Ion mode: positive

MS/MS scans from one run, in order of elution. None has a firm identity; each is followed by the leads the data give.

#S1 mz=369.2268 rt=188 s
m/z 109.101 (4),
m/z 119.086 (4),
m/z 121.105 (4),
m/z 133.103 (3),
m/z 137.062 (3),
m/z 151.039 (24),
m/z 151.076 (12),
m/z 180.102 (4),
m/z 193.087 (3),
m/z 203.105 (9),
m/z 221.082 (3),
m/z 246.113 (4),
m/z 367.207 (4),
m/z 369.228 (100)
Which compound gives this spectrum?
Low-mass fragments fit 151.076 C9H11O2+, 119.086 C9H11+, 109.101 C8H13+.

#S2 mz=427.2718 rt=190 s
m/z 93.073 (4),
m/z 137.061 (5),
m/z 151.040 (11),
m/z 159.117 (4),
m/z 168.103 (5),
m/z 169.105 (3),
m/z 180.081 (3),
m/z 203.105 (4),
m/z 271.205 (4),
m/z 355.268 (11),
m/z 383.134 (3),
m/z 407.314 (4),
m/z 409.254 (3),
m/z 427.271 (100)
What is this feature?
Low-mass fragments fit 159.117 C12H15+, 137.061 C8H9O2+.

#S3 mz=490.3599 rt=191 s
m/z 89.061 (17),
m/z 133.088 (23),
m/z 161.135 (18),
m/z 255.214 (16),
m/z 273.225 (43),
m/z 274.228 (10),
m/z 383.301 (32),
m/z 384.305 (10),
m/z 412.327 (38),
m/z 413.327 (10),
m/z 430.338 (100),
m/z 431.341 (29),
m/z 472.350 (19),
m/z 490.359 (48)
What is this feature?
Precursor loses H2O to 472.350, C2H4O2 to 430.338.

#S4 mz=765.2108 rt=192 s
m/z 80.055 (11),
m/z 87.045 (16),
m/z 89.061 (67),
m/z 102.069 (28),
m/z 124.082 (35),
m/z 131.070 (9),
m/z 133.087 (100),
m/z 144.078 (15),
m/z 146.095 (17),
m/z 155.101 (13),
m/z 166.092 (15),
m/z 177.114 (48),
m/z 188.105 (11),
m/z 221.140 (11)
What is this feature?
Low-mass fragments fit 89.061 C4H9O2+. Often a marker: 89.061 (polyethylene glycol unit); isomers are possible.

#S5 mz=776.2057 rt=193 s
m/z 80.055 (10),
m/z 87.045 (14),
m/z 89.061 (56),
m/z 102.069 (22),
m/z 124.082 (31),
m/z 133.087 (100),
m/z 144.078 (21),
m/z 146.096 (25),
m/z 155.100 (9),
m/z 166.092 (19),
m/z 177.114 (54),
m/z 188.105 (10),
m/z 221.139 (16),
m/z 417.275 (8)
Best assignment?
Low-mass fragments fit 146.096 C10H12N+, 87.045 C4H7O2+.

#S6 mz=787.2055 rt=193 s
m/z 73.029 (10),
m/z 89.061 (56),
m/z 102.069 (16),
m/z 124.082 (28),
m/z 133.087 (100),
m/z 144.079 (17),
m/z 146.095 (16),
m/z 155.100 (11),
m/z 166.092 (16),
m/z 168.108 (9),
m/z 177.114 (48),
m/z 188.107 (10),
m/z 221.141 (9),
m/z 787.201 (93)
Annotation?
Low-mass fragments fit 73.029 C3H5O2+.

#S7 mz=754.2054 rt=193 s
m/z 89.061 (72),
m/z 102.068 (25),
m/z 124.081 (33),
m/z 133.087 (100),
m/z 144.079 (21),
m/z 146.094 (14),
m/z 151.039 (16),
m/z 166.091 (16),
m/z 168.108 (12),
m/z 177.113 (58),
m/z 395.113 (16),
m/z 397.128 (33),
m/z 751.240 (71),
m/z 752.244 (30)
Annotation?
Low-mass fragments fit 133.087 C6H13O3+. Often a marker: 133.087 (polyethylene glycol unit); isomers are possible.

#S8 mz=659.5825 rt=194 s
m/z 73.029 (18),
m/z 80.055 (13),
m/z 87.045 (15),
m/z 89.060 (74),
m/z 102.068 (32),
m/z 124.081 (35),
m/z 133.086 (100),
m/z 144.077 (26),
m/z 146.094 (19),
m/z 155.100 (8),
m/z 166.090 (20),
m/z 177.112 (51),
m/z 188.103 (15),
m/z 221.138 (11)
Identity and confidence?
Low-mass fragments fit 89.060 C4H9O2+, 87.045 C4H7O2+, 73.029 C3H5O2+. Often a marker: 89.060 (polyethylene glycol unit); isomers are possible.

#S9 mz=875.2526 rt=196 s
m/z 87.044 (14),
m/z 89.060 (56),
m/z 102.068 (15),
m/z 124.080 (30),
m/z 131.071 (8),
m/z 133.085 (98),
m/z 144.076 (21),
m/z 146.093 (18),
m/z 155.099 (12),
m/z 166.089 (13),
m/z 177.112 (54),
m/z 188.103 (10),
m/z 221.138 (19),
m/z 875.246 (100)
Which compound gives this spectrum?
Low-mass fragments fit 144.076 C5H10N3O2+, 131.071 C6H11O3+, 89.060 C4H9O2+, 87.044 C4H7O2+. Often a marker: 89.060 (polyethylene glycol unit); isomers are possible.

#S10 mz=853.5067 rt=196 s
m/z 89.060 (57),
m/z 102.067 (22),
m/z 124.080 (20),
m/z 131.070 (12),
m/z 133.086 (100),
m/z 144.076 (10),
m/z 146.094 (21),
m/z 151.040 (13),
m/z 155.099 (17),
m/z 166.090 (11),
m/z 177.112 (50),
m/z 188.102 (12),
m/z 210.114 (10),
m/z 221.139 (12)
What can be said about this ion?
Low-mass fragments fit 144.076 C5H10N3O2+, 89.060 C4H9O2+. Often a marker: 89.060 (polyethylene glycol unit); isomers are possible.

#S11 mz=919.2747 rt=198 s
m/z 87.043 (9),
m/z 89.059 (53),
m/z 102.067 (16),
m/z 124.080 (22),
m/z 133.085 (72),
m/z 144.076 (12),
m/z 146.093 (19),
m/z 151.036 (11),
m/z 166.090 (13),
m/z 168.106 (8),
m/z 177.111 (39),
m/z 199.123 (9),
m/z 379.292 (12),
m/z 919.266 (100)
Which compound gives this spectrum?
Low-mass fragments fit 144.076 C5H10N3O2+, 89.059 C4H9O2+, 87.043 C4H7O2+. Often a marker: 89.059 (polyethylene glycol unit); isomers are possible.

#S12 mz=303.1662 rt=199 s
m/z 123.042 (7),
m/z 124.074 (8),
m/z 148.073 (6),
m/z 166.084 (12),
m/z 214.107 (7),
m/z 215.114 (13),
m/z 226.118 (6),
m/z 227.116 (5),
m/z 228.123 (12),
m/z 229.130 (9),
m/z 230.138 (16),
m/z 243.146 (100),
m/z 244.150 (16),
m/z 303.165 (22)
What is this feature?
Precursor loses C2H4O2 to 243.146. Tentative formulas, best first: C12H23N4O5+ (83% of fragment height). If right, neutral C12H22N4O5, [M+H]+. If C12H23N4O5+: main product ions: 243.146 C10H19N4O3+, 230.138 C11H20NO4+, 229.130 C9H17N4O3+, 228.123 C11H18NO4+, 226.118 C10H16N3O3+, 215.114 C8H15N4O3+, 214.107 C10H16NO4+.

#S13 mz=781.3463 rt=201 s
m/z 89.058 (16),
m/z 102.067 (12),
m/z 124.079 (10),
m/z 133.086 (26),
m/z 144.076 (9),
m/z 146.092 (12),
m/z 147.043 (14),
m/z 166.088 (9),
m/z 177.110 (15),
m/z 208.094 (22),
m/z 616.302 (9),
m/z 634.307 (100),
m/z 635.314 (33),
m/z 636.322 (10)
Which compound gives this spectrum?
Low-mass fragments fit 146.092 C5H12N3O2+, 144.076 C5H10N3O2+.

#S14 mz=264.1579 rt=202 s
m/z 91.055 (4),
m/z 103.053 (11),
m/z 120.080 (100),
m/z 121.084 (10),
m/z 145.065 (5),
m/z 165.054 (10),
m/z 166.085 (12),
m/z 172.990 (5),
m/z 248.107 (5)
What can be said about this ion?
[M+H]+ of C15H21NO3; a weak lead is 2-(4-methylpentanoylamino)-3-phenylpropanoic acid, CC(C)CCC(=O)NC(Cc1ccccc1)C(=O)O or something close to it. Likely class: Carboxylic acids and derivatives. Confidence 0.53.
Annotated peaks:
- m/z 165.054 C9H9O3+ loss of C6H13N
- m/z 145.065 C10H9O+
- m/z 120.080 C8H10N+
- m/z 103.053 C8H7+
- m/z 91.055 C7H7+

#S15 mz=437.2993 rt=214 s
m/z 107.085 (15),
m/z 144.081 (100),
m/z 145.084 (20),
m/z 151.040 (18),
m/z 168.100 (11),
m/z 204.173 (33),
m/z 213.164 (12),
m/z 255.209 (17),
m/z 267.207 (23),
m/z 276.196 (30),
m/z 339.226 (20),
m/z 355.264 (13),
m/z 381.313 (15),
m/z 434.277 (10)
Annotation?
Best ion formula, uncertain: C24H41N2O5+. This scan alone may not settle the call. Confidence 0.83.
Annotated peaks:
- m/z 381.313 C22H41N2O3+ loss of C2O2
- m/z 339.226 C18H31N2O4+ loss of C6H10O
- m/z 276.196 C17H26NO2+
- m/z 267.207 C15H27N2O2+
- m/z 255.209 C19H27+
- m/z 213.164 C16H21+
- m/z 151.040 C8H7O3+
- m/z 144.081 C10H10N+
- m/z 107.085 C8H11+

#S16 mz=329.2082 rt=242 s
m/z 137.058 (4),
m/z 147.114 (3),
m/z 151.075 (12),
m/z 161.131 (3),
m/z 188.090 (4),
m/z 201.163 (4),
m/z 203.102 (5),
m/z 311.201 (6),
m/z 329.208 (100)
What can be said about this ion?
Best ion formula, uncertain: C19H30NaO3+. This scan alone may not settle the call. Confidence 0.70.
Candidates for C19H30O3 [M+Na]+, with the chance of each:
- 21% 8-Paradol, CCCCCCCCCC(=O)CCc1ccc(O)c(OC)c1
- 79% other
Annotated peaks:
- m/z 329.208 precursor
- m/z 201.163 C15H21+
- m/z 151.075 C9H11O2+
- m/z 137.058 C6H10NaO2+

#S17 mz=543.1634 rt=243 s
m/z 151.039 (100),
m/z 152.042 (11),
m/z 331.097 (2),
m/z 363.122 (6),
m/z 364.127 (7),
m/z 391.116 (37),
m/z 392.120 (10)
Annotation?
Best ion formula, uncertain: C31H27O9+. Confidence 0.53.
Annotated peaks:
- m/z 391.116 C23H19O6+
- m/z 363.122 C22H19O5+
- m/z 151.039 C8H7O3+

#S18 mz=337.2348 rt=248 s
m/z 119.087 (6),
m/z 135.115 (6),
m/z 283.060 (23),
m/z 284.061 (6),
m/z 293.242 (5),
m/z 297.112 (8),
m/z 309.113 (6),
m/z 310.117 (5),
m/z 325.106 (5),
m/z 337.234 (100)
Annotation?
Best ion formula, uncertain: C18H34NaO4+.

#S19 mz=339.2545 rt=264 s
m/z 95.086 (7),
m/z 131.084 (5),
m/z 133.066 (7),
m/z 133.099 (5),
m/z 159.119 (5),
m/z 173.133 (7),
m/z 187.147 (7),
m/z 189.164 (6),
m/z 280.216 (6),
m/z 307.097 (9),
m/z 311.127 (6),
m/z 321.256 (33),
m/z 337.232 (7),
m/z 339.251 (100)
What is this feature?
Low-mass fragments fit 95.086 C7H11+.

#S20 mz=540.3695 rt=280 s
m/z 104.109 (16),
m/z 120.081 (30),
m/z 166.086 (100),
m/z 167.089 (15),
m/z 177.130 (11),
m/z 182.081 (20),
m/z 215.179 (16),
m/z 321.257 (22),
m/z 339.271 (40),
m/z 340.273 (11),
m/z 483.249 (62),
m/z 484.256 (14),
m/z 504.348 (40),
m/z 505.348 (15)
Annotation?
[M+H]+ of C33H49NO5; probably Phe-DCA, CC(CCC(=O)NC(Cc1ccccc1)C(=O)O)C1CCC2C3CCC4CC(O)CCC4(C)C3CC(O)C12C or a near isomer. Confidence 0.81.
Candidates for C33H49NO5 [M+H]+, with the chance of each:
- 15% Phe-DCA, CC(CCC(=O)NC(Cc1ccccc1)C(=O)O)C1CCC2C3CCC4CC(O)CCC4(C)C3CC(O)C12C
- 85% other
Annotated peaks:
- m/z 504.348 C33H46NO3+ loss of 2 H2O
- m/z 321.257 C24H33+
- m/z 215.179 C16H23+
- m/z 182.081 C9H12NO3+
- m/z 166.086 C9H12NO2+
- m/z 120.081 C8H10N+

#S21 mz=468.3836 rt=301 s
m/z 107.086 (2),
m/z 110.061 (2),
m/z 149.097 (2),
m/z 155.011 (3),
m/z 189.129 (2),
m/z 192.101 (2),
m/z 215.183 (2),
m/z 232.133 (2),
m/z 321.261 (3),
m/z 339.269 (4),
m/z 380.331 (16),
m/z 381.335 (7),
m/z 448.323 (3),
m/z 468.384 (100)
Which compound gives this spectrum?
Best ion formula, uncertain: C31H50NO2+. Confidence 0.76.
Annotated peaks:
- m/z 468.384 precursor
- m/z 380.331 C27H42N+ loss of C4H8O2
- m/z 339.269 C24H35O+
- m/z 232.133 C14H18NO2+
- m/z 192.101 C11H14NO2+
- m/z 110.061 C6H8NO+
- m/z 107.086 C8H11+

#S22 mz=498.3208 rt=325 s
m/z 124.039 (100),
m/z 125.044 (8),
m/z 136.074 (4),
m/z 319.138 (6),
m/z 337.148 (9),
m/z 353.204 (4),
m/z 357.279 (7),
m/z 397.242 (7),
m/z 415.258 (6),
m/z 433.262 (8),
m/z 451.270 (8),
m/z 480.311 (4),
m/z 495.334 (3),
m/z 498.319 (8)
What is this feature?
Ion C30H44NO5+, likely [M+H]+ of C30H43NO5; structure open. Likely class: Steroids and steroid derivatives. Confidence 0.89.
Candidates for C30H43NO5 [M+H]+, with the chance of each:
- 10% CC(CCC(=O)O)C1CCC2C3C(O)CC4CC(OC(=O)c5ccncc5)CCC4(C)C3CCC12C (in silico)
- 7% CC(CCC(=O)O)C1CCC2C3C(O)CC4CC(OC(=O)c5cccnc5)CCC4(C)C3CCC12C (in silico)
- 4% CC(CCC(=O)O)C1CCC2C3CCC4CC(OC(=O)c5ccncc5)CCC4(C)C3CC(O)C12C (in silico)
- 79% other
Annotated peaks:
- m/z 498.319 precursor
- m/z 480.311 C30H42NO4+ loss of H2O
- m/z 357.279 C24H37O2+
- m/z 124.039 C6H6NO2+

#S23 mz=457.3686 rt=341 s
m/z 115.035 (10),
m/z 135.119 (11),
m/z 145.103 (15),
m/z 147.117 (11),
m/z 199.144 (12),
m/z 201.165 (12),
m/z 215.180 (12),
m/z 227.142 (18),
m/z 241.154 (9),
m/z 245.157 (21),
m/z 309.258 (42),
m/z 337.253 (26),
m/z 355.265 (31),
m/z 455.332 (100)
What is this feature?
Ion formula C30H49O3+; adduct and structure open. Some main peaks are unassigned, so the spectrum may be mixed.

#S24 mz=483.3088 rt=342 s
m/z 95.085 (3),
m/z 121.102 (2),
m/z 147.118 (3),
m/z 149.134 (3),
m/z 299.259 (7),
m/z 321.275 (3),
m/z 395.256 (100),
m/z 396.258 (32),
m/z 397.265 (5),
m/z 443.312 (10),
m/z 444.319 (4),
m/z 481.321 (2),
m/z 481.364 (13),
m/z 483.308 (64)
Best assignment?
Ion C28H44NaO5+, likely [M+Na]+ of C28H44O5; structure open. Likely class: Steroids and steroid derivatives. This ion alone may not settle the call. Confidence 0.77.
Annotated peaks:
- m/z 483.308 precursor
- m/z 299.259 C18H35O3+

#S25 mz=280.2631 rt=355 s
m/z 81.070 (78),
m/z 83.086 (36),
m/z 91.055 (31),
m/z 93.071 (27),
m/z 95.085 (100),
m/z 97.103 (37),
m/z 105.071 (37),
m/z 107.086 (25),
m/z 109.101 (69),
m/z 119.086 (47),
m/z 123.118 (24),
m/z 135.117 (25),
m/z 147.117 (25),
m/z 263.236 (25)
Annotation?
Tentatively the lipid FA 18:2 amide (C18H33NO, [M+H]+). Confidence 0.64.
Annotated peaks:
- m/z 263.236 C18H31O+ loss of NH3
- m/z 147.117 C11H15+
- m/z 135.117 C10H15+
- m/z 123.118 C9H15+
- m/z 119.086 C9H11+
- m/z 109.101 C8H13+
- m/z 107.086 C8H11+
- m/z 105.071 C8H9+
- m/z 95.085 C7H11+
- m/z 91.055 C7H7+
- m/z 83.086 C6H11+
- m/z 81.070 C6H9+

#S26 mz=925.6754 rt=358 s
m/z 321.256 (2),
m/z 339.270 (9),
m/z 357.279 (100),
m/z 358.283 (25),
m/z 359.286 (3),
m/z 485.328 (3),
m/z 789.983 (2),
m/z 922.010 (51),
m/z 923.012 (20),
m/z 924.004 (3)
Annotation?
Best ion formula, uncertain: C56H93O10+. Likely class: Steroids and steroid derivatives. Confidence 0.70.
Candidates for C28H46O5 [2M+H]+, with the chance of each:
- 25% CC(CCC(=O)OCC=CCO)C1CCC2C3CCC4CC(O)CCC4(C)C3CC(O)C12C
- 7% CCCC(=O)OC1CCC2(C)C(C1)CC(O)C1C2CCC2(C)C(C(C)CCC(=O)O)CCC12 (in silico)
- 6% CC(C)C(=O)OC1CCC2(C)C(CCC3C2CC(O)C2(C)C(C(C)CCC(=O)O)CCC32)C1
- 4% CC(CCC(=O)O)C1CCC2C3C(O)CC4CC(OCC=CCO)CCC4(C)C3CCC12C
- 58% other
Annotated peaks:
- m/z 357.279 C24H37O2+
- m/z 339.270 C24H35O+

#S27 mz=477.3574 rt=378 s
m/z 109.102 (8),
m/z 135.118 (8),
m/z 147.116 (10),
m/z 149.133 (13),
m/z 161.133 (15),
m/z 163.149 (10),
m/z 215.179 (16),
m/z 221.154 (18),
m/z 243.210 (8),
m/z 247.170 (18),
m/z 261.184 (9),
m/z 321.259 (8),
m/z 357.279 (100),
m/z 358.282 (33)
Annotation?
Ion C29H49O5+, likely [M+H]+ of C29H48O5; structure open. Likely class: Steroids and steroid derivatives. Confidence 0.80.
Candidates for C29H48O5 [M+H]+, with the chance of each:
- 7% CC(C)CC(=O)OC1CCC2(C)C(CCC3C2CC(O)C2(C)C(C(C)CCC(=O)O)CCC32)C1 (in silico)
- 6% CC(CCC(=O)O)C1CCC2C3CCC4CC(OC(=O)C(C)(C)C)CCC4(C)C3CC(O)C12C
- 5% CC(CCC(=O)OC1CCCCO1)C1CCC2C3CCC4CC(O)CCC4(C)C3CC(O)C12C
- 3% CCC(C)C(=O)OC1CCC2(C)C(CCC3C2CC(O)C2(C)C(C(C)CCC(=O)O)CCC32)C1 (in silico)
- 79% other
Annotated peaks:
- m/z 357.279 C24H37O2+
- m/z 261.184 C17H25O2+
- m/z 247.170 C16H23O2+
- m/z 243.210 C18H27+
- m/z 221.154 C14H21O2+
- m/z 215.179 C16H23+
- m/z 163.149 C12H19+
- m/z 161.133 C12H17+
- m/z 149.133 C11H17+
- m/z 147.116 C11H15+
- m/z 109.102 C8H13+

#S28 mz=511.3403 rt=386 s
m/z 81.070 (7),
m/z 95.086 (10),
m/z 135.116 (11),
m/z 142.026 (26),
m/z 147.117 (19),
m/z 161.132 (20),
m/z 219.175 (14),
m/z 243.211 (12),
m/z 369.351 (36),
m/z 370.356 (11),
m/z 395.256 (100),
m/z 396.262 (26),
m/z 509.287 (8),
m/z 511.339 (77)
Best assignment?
Best ion formula, uncertain: C30H48NaO5+. Confidence 0.54.
Candidates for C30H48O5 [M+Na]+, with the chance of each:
- 10% CCCC(C)=CC1CC2C=CC(C)C(CCC3CC(O)CC(=O)O3)C2C(OC(=O)C(C)(C)CC)C1
- 4% CCCCC=CC1CC2C=CC(C)C(CCC3CC(O)CC(=O)O3)C2C(OC(=O)C(C)(C)CC)C1
- 86% other
Annotated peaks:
- m/z 511.339 precursor
- m/z 396.262 C24H37NaO3+•
- m/z 395.256 C24H36NaO3+
- m/z 243.211 C18H27+
- m/z 219.175 C15H23O+
- m/z 161.132 C12H17+
- m/z 147.117 C11H15+
- m/z 142.026 C6H6O4+•
- m/z 135.116 C10H15+
- m/z 95.086 C7H11+
- m/z 81.070 C6H9+

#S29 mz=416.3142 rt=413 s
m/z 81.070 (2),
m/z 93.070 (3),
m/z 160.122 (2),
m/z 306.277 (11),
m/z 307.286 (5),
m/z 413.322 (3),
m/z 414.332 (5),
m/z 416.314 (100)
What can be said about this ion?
Low-mass fragments fit 93.070 C7H9+, 81.070 C6H9+.
